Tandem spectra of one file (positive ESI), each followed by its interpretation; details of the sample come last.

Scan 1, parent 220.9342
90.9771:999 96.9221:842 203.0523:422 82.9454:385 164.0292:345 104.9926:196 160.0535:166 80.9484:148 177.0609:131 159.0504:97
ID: Likely inorganic or metal-containing ion. This scan alone may not settle the call. (p = 0.78). RT = 13 s

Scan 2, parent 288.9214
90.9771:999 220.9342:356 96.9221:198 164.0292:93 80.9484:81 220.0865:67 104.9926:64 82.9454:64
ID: Likely inorganic or metal-containing ion. (p = 0.80). RT = 13 s

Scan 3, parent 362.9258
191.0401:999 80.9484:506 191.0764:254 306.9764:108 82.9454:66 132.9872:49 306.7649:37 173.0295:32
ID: Likely inorganic or metal-containing ion. This scan alone may not settle the call. (p = 0.78). RT = 14 s

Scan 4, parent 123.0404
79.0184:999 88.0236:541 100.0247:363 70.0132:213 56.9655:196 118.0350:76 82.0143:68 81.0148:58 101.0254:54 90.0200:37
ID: Likely magnesium adduct ion: MgC4H7N2O+. This scan alone may not settle the call. (p = 0.85). RT = 13 s

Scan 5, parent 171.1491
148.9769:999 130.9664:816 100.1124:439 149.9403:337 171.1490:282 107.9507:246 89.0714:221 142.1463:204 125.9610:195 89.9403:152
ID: Ion C9H19N2O+, likely [M+H]+ of C9H18N2O; structure open. Much of the strong signal is not assigned to this ion. RT = 11 s

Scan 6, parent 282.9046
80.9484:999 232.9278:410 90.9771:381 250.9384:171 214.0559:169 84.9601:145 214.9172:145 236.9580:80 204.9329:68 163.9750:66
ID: Likely inorganic or metal-containing ion. (p = 0.80). RT = 13 s

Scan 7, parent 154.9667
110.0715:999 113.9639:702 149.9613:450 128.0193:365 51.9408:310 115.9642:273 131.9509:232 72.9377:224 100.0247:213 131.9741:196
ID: Likely inorganic or metal-containing ion. (p = 0.80). RT = 12 s

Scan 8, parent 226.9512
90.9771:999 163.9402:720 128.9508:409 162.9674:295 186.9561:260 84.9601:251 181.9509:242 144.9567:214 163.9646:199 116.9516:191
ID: Likely inorganic or metal-containing ion. (p = 0.80). RT = 12 s

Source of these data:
Sample origin: Homo sapiens
Mass spectrometer: Q Exactive
Material: blood plasma
Data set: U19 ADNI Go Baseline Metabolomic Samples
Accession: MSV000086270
